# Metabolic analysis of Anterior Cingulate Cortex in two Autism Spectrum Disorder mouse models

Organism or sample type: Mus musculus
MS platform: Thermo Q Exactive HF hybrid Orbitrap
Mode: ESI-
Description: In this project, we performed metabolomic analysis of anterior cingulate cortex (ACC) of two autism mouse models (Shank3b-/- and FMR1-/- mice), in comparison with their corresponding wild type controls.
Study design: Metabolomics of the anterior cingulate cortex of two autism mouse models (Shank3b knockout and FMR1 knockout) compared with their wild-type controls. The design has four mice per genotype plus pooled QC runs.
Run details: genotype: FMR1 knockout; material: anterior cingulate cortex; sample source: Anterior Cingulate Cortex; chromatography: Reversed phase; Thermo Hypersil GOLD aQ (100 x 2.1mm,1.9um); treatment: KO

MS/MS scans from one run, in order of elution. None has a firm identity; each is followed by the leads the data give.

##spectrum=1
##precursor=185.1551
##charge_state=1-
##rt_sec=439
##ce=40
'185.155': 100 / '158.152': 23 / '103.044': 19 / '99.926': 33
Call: Ion formula C11H21O2-; adduct and structure open. The spectrum may be mixed.

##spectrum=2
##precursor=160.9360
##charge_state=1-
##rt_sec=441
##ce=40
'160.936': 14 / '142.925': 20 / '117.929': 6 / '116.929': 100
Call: Reads as inorganic or metal-containing ion. Confidence 0.80.

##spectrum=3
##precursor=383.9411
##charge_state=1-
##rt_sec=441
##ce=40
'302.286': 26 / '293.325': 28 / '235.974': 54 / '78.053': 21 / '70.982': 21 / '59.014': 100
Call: Reads as inorganic or metal-containing ion. A better scan would help confirm this. Confidence 0.78.

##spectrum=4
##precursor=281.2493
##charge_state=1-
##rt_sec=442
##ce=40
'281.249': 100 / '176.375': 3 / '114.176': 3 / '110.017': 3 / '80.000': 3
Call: Ion formula C18H33O2-; adduct and structure open. A better scan would help confirm this.

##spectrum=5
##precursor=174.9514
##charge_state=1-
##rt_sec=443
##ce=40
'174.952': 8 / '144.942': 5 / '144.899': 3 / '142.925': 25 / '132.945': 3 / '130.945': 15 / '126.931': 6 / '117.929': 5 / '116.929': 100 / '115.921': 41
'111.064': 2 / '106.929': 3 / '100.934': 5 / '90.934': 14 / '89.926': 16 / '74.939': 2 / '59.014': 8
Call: Reads as inorganic or metal-containing ion. Confidence 0.80. The spectrum may be mixed.

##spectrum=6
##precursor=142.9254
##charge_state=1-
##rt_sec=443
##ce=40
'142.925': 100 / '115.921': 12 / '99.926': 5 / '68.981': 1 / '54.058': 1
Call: Ion formula probably C3BrN2-. A better scan would help confirm this.

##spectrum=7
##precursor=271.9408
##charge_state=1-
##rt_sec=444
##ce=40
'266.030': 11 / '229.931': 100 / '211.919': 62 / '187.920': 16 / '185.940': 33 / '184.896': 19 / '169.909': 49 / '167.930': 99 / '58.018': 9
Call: Reads as inorganic or metal-containing ion. Confidence 0.80.

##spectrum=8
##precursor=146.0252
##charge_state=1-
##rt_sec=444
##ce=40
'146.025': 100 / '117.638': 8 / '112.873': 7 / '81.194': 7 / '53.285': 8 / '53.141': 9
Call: Ion formula probably C8H4NO2-. A better scan would help confirm this.
